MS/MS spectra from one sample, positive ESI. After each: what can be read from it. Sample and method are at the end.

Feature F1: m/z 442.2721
msms = {70.0674: 86, 86.0974: (74, "C5H12N+"), 133.0605: (67, "C4H9N2O3+"), 136.0798: 72, 144.0804: (51, "C10H10N+"), 146.0610: (74, "C9H8NO+"), 147.0776: (166, "C5H11N2O3+"), 171.0422: 59, 183.1500: (53, "C10H19N2O+"), 185.0558: (51, "C7H9N2O4+"), 185.1674: 312, 186.1673: 51, 188.0706: (162, "C11H10NO2+"), 196.1512: 63, 200.1438: (59, "C14H18N+"), 207.8820: 59, 208.9586: 70, 213.1133: 86, 214.0943: (91, "C7H12N5O3+"), 215.1401: (51, "C10H19N2O3+"), 217.1173: (42, "C9H17N2O4+"), 229.1237: (59, "C15H17O2+"), 230.1140: (999, "C9H16N3O4+"), 231.1114: 154, 238.9704: 42, 244.1292: (432, "C10H18N3O4+"), 245.1285: 93, 259.1244: 53, 266.1068: (86, "C7H16N5O6+"), 308.1583: 42, 332.1500: 53, 345.1696: 51, 358.1017: 51, 394.1125: 67, 398.1976: 57}
Best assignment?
Ion formula probably C20H36N5O6+. This scan alone may not settle the call. Confidence 0.63. RT = 1.7 min

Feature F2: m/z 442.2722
msms = {70.0695: 44, 72.0809: (47, "C4H10N+"), 86.0980: (74, "C5H12N+"), 185.1638: (136, "C10H21N2O+"), 213.0896: 108, 230.1148: 999, 231.1165: 85, 244.1339: 72}
What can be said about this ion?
C20H36N5O6+; most likely C20H35N5O6 as [M+H]+. No structure assigned. Confidence 0.82. RT = 1.7 min.
Candidates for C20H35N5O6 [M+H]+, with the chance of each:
  CCC(C)C(N)C(=O)NC(C(=O)N1CCCC1C(=O)NC(CC(N)=O)C(=O)O)C(C)C (in silico) (0.06)
  CC(C)CC(N)C(=O)NC(C(=O)N1CCCC1C(=O)NC(CC(N)=O)C(=O)O)C(C)C (in silico) (0.04)
  other (0.90)

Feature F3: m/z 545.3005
msms = {70.0640: (52, "C4H8N+"), 86.0971: (68, "C5H12N+"), 119.0842: (150, "C9H11+"), 153.0994: 48, 171.1147: (49, "C8H15N2O2+"), 181.0903: 69, 185.0899: 47, 186.0885: 47, 187.1103: 55, 195.0771: (91, "C9H11N2O3+"), 199.1062: 82, 202.1139: 54, 203.0903: 51, 210.0928: (62, "C14H12NO+"), 212.1045: 74, 213.0888: 198, 213.1632: (53, "C16H21+"), 215.1397: (999, "C10H19N2O3+"), 216.1391: (97, "C14H18NO+"), 217.1101: 42, 230.1158: 796, 235.0945: 47, 244.1308: 54, 270.1098: 49, 272.1577: 59, 285.1573: 52, 298.1813: (52, "C19H24NO2+"), 314.1386: 80, 316.1871: 126, 317.1872: (57, "C18H25N2O3+"), 322.1538: (42, "C14H20N5O4+"), 331.1635: (185, "C13H23N4O6+"), 332.1519: 118, 354.0593: 41, 408.1822: 46, 527.2794: (45, "C23H39N6O8+ (loss of H2O)")}
Annotation?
C23H41N6O9+; most likely C23H40N6O9 as [M+H]+. No structure assigned. This scan alone may not settle the call. Confidence 0.84. RT = 1.8 min.
Candidates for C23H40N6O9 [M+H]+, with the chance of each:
  CC(C)C(NC(=O)C1CCCN1C(=O)C(NC(=O)C(CCC(N)=O)NC(=O)C(N)C(C)O)C(C)O)C(=O)O (in silico) (0.09)
  CCC(C)C(N)C(=O)NC(C(=O)NC(C(=O)NC(CC(N)=O)C(=O)N1CCCC1C(=O)O)C(C)O)C(C)O (0.07)
  other (0.84)

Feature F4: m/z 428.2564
msms = {52.0580: 55, 86.0960: (63, "C5H12N+"), 87.0996: 87, 118.0683: 69, 118.9634: 73, 126.1386: 63, 147.0786: 212, 147.1799: 59, 148.0802: 63, 157.1322: 196, 158.0925: (61, "C6H12N3O2+"), 169.0636: (69, "C12H9O+"), 181.0970: (67, "C9H13N2O2+"), 183.1586: (87, "C9H19N4+"), 185.1682: 63, 187.1161: 65, 197.1349: 69, 199.0718: (105, "C8H11N2O4+"), 209.1518: 63, 211.1380: (93, "C6H19N4O4+"), 213.1190: (85, "C5H17N4O5+"), 217.1182: (150, "C9H17N2O4+"), 226.1214: (61, "C15H16NO+"), 227.1065: (111, "C15H15O2+"), 229.1506: 138, 238.1921: (59, "C13H24N3O+"), 244.1313: (999, "C10H18N3O4+"), 245.1344: 65, 275.1235: (77, "C11H19N2O6+"), 282.1670: 57, 313.1881: (59, "C14H25N4O4+"), 314.1696: (99, "C14H24N3O5+"), 315.1741: 71, 380.6512: 77, 410.1781: 79, 413.2303: 69}
What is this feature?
C19H34N5O6+; most likely C19H33N5O6 as [M+H]+. No structure assigned. This scan alone may not settle the call. Confidence 0.81. RT = 1.9 min.
Candidates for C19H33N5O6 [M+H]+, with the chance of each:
  CCC(C)C(NC(=O)C(C)N)C(=O)N1CCCC1C(=O)NC(CCC(N)=O)C(=O)O (in silico) (0.11)
  CC(C)CC(NC(=O)C(C)N)C(=O)N1CCCC1C(=O)NC(CCC(N)=O)C(=O)O (in silico) (0.07)
  other (0.82)

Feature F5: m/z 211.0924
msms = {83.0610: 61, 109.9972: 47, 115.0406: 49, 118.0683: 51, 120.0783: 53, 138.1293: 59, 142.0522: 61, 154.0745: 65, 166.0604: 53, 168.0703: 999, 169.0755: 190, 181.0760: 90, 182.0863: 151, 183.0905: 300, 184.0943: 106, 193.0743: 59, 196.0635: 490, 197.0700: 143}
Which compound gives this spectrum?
Ion formula probably C10H15N2OS+. Another ion of the same compound would help confirm this. RT = 1.9 min

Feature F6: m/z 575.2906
msms = {86.0973: (63, "C5H12N+"), 101.0747: 89, 106.0427: 81, 110.0709: (85, "C5H8N3+"), 120.0827: 266, 143.1179: (67, "C7H15N2O+"), 170.0848: 77, 180.1207: 69, 181.0919: (93, "C4H13N4O4+"), 198.1267: (87, "C14H16N+"), 212.1494: (95, "C9H18N5O+"), 215.1523: 77, 216.0976: (117, "C8H14N3O4+"), 217.1334: (491, "C13H17N2O+"), 226.1173: (287, "C10H16N3O3+"), 227.1117: 157, 233.1240: (69, "C8H17N4O4+"), 234.1045: (157, "C15H12N3+"), 244.1241: (73, "C5H18N5O6+"), 245.1284: (285, "C14H17N2O2+"), 248.1012: 75, 259.0934: 65, 263.1309: (119, "C16H15N4+"), 270.1113: 97, 295.1729: 131, 314.1478: 129, 331.1625: 516, 332.1664: 105, 341.1802: 115, 342.1725: (79, "C20H24NO4+"), 428.2153: 999, 429.2216: 143, 447.2764: 71, 514.3430: 65, 564.7875: 75, 575.2821: (115, "C27H39N6O8+ (precursor)")}
Annotation?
Tentatively NC(=O)CCC(NC(=O)C1CCCN1C(=O)C1CCCN1C(=O)C(N)Cc1ccccc1)C(=O)NC(CO)C(=O)O or a related isomer (C27H38N6O8, [M+H]+). This scan alone may not settle the call. Confidence 0.59. RT = 1.9 min.
Candidates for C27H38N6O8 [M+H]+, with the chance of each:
  NC(=O)CCC(NC(=O)C1CCCN1C(=O)C1CCCN1C(=O)C(N)Cc1ccccc1)C(=O)NC(CO)C(=O)O (0.59)
  other (0.41)

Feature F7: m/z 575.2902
msms = {70.0628: 185, 86.0974: (232, "C5H12N+"), 115.0921: 109, 120.0810: (457, "C8H10N+"), 140.0767: 122, 162.0118: 122, 195.1172: (218, "C15H15+"), 197.1256: (103, "C5H17N4O4+"), 198.1168: 195, 215.1339: 132, 216.1036: (255, "C13H14NO2+"), 217.1343: (863, "C13H17N2O+"), 218.1405: 152, 226.1199: 509, 227.1066: 238, 234.1115: (341, "C13H16NO3+"), 241.1095: 116, 245.1270: 744, 246.1427: (106, "C10H20N3O4+"), 247.1286: 109, 256.1371: (106, "C9H22NO7+"), 280.1157: 159, 313.1617: 149, 314.1396: 182, 331.1646: 943, 332.1704: 122, 358.6690: 122, 400.2019: 182, 404.1467: 109, 410.2021: 106, 412.1566: 112, 428.2136: 999, 429.2195: 301, 454.1437: 172, 470.2325: (238, "C25H32N3O6+"), 575.2873: (149, "C27H39N6O8+ (precursor)")}
Which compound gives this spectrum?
Tentatively NC(=O)CCC(NC(=O)C1CCCN1C(=O)C1CCCN1C(=O)C(N)Cc1ccccc1)C(=O)NC(CO)C(=O)O or a related isomer (C27H38N6O8, [M+H]+). This scan alone may not settle the call. Confidence 0.55. RT = 1.9 min.
Candidates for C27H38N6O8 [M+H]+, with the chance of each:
  NC(=O)CCC(NC(=O)C1CCCN1C(=O)C1CCCN1C(=O)C(N)Cc1ccccc1)C(=O)NC(CO)C(=O)O (0.55)
  other (0.45)

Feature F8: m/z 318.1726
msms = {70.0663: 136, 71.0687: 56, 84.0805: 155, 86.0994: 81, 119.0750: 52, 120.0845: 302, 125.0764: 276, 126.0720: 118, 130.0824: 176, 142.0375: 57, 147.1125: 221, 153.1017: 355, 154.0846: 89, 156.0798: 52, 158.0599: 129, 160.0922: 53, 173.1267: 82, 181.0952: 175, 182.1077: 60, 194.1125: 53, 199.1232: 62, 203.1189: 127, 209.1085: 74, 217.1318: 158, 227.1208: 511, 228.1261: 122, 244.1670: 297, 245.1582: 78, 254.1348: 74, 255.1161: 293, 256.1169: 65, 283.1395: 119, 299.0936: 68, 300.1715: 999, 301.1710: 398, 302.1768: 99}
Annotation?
Ion formula probably C18H24NO4+. This scan alone may not settle the call. Some main peaks are unassigned, so the spectrum may be mixed. RT = 2.0 min

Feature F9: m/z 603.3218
msms = {136.0756: (72, "C8H10NO+"), 147.0814: (111, "C10H11O+"), 155.0863: (50, "C12H11+"), 169.1337: (104, "C9H17N2O+"), 197.1319: (285, "C15H17+"), 225.1171: (41, "C6H17N4O5+"), 227.1051: 75, 233.1407: 55, 244.1304: 999, 245.1361: 126, 261.1266: (142, "C19H17O+"), 407.1971: 67, 504.2409: (42, "C24H34N5O7+ (loss of C5H9NO)"), 603.3204: (74, "C29H43N6O8+ (precursor)")}
Best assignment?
[M+H]+ of C29H42N6O8; probably CC(C)C(N)C(=O)N1CCCC1C(=O)NC(Cc1ccc(O)cc1)C(=O)N1CCCC1C(=O)NC(CCC(N)=O)C(=O)O or a near isomer. Class: Polypeptides. Confidence 0.74. RT = 2.0 min.
Candidates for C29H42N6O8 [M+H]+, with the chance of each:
  CC(C)C(N)C(=O)N1CCCC1C(=O)NC(Cc1ccc(O)cc1)C(=O)N1CCCC1C(=O)NC(CCC(N)=O)C(=O)O (0.74)
  other (0.26)

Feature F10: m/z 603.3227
msms = {136.0774: (70, "C8H10NO+"), 147.0781: (82, "C5H11N2O3+"), 169.1349: (79, "C9H17N2O+"), 197.1311: (130, "C15H17+"), 227.1017: 100, 233.1306: 82, 244.1314: 999, 245.1320: 84, 261.1270: (67, "C19H17O+"), 360.1949: 65, 407.1952: 73, 504.2504: (46, "C24H34N5O7+ (loss of C5H9NO)")}
Which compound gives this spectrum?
[M+H]+ of C29H42N6O8; probably CC(C)C(N)C(=O)N1CCCC1C(=O)NC(Cc1ccc(O)cc1)C(=O)N1CCCC1C(=O)NC(CCC(N)=O)C(=O)O or a near isomer. Class: Polypeptides. Confidence 0.78. RT = 2.1 min.
Candidates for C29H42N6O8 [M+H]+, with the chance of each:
  CC(C)C(N)C(=O)N1CCCC1C(=O)NC(Cc1ccc(O)cc1)C(=O)N1CCCC1C(=O)NC(CCC(N)=O)C(=O)O (0.78)
  other (0.22)

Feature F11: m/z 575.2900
msms = {70.0678: 307, 120.0844: 141, 126.0605: 90, 144.0655: (68, "C6H10NO3+"), 157.1010: (78, "C12H13+"), 169.1435: (70, "C8H17N4+"), 211.1450: (96, "C11H19N2O2+"), 215.1366: 414, 216.1331: (151, "C9H18N3O3+"), 217.1352: (736, "C13H17N2O+"), 218.1335: 127, 226.1238: (225, "C15H16NO+"), 227.1204: (113, "C14H15N2O+"), 229.1560: 147, 230.1150: 406, 231.1194: 187, 234.1056: (115, "C8H16N3O5+"), 243.1399: 151, 244.1360: (147, "C15H18NO2+"), 245.1329: 410, 246.1321: 163, 295.1411: 72, 312.1977: (76, "C20H26NO2+"), 314.1395: 102, 323.1747: 113, 326.2184: 94, 331.1596: 561, 332.1742: 70, 341.1868: 88, 345.6800: 100, 359.2012: 70, 376.1937: 94, 412.5070: 76, 428.2145: 999, 429.2234: 133, 575.2885: (84, "C27H39N6O8+ (precursor)")}
Annotation?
Tentatively NC(=O)CCC(NC(=O)C1CCCN1C(=O)C1CCCN1C(=O)C(N)Cc1ccccc1)C(=O)NC(CO)C(=O)O or a related isomer (C27H38N6O8, [M+H]+). Class: Polypeptides. This scan alone may not settle the call. Confidence 0.63. RT = 2.1 min.
Candidates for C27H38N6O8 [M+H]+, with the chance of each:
  NC(=O)CCC(NC(=O)C1CCCN1C(=O)C1CCCN1C(=O)C(N)Cc1ccccc1)C(=O)NC(CO)C(=O)O (0.63)
  other (0.37)

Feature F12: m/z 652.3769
msms = {208.1131: 167, 209.0969: 44, 211.1461: 41, 217.1208: 336, 226.1191: (42, "C10H16N3O3+"), 314.1750: 999, 315.1790: 134, 321.1972: (101, "C21H25N2O+"), 322.1810: 124, 339.2041: 230, 340.2042: 62, 427.2593: 58, 634.3608: (101, "C30H48N7O8+ (loss of H2O)")}
Annotation?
C30H50N7O9+; most likely C30H49N7O9 as [M+H]+. No structure assigned. Class: Polypeptides. Confidence 0.89. RT = 2.1 min.
Candidates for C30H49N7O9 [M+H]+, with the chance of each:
  CC(C)CC(NC(=O)C1CCCN1C(=O)C(N)CCC(N)=O)C(=O)N1CCCC1C(=O)N1CCCC1C(=O)NC(C(=O)O)C(C)O (in silico) (0.13)
  other (0.87)

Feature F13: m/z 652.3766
msms = {208.1075: (112, "C10H14N3O2+"), 209.0942: 55, 217.1201: 240, 218.1262: 44, 226.1203: 50, 314.1730: 999, 315.1755: 143, 321.1903: 60, 322.1812: 90, 339.2051: 158, 634.3626: (60, "C30H48N7O8+ (loss of H2O)"), 635.3513: 41}
Which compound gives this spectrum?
C30H50N7O9+; most likely C30H49N7O9 as [M+H]+. No structure assigned. Class: Polypeptides. Confidence 0.88. RT = 2.1 min.
Candidates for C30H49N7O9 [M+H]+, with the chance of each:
  CC(C)CC(NC(=O)C1CCCN1C(=O)C(N)CCC(N)=O)C(=O)N1CCCC1C(=O)N1CCCC1C(=O)NC(C(=O)O)C(C)O (in silico) (0.13)
  other (0.87)

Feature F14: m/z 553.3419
msms = {147.0783: 176, 167.0782: 45, 183.1517: 139, 195.0757: (45, "C9H11N2O3+"), 211.1446: (253, "C11H19N2O2+"), 212.1071: (227, "C14H14NO+"), 227.1057: 43, 244.1313: 999, 245.1341: 167, 327.1689: (119, "C14H23N4O5+"), 343.1952: 44}
What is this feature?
Tentatively CC(C)CC(N)C(=O)N1CCCC1C(=O)NC(C(=O)N1CCCC1C(=O)NC(CCC(N)=O)C(=O)O)C(C)C or a related isomer (C26H44N6O7, [M+H]+). Confidence 0.51. RT = 2.1 min.
Candidates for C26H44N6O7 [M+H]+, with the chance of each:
  CC(C)CC(N)C(=O)N1CCCC1C(=O)NC(C(=O)N1CCCC1C(=O)NC(CCC(N)=O)C(=O)O)C(C)C (0.51)
  CCC(C)C(N)C(=O)N1CCCC1C(=O)NC(C(=O)N1CCCC1C(=O)NC(CCC(N)=O)C(=O)O)C(C)C (in silico) (0.07)
  other (0.42)

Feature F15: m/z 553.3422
msms = {147.0777: (176, "C5H11N2O3+"), 183.1505: (89, "C10H19N2O+"), 211.1453: (155, "C11H19N2O2+"), 227.1020: 58, 244.1315: 999, 245.1338: 72, 310.2137: 48}
What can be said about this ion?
Tentatively CC(C)CC(N)C(=O)N1CCCC1C(=O)NC(C(=O)N1CCCC1C(=O)NC(CCC(N)=O)C(=O)O)C(C)C or a related isomer (C26H44N6O7, [M+H]+). Confidence 0.51. RT = 2.2 min.
Candidates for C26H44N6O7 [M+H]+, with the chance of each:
  CC(C)CC(N)C(=O)N1CCCC1C(=O)NC(C(=O)N1CCCC1C(=O)NC(CCC(N)=O)C(=O)O)C(C)C (0.51)
  CCC(C)C(N)C(=O)N1CCCC1C(=O)NC(C(=O)N1CCCC1C(=O)NC(CCC(N)=O)C(=O)O)C(C)C (in silico) (0.04)
  other (0.45)

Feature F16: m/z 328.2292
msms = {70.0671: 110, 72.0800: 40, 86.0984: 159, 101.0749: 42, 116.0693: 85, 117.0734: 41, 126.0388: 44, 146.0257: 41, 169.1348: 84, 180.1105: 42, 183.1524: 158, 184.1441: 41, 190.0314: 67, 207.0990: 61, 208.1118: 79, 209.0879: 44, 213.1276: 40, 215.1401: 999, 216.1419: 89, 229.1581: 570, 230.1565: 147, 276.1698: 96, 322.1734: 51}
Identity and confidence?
Ion formula probably C21H30NO2+. This spectrum alone may not be enough to confirm it. Some main peaks are unassigned, so the spectrum may be mixed. RT = 2.2 min

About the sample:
Organism: Pseudomonas aeruginosa
Acquired on: microTOF LC
Preparation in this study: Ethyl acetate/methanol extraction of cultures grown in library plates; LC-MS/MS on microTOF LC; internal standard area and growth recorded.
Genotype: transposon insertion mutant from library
Strain: PA14
Extract: ethyl acetate/methanol
Project: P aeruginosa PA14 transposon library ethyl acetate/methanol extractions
Keywords: proteomics
Repository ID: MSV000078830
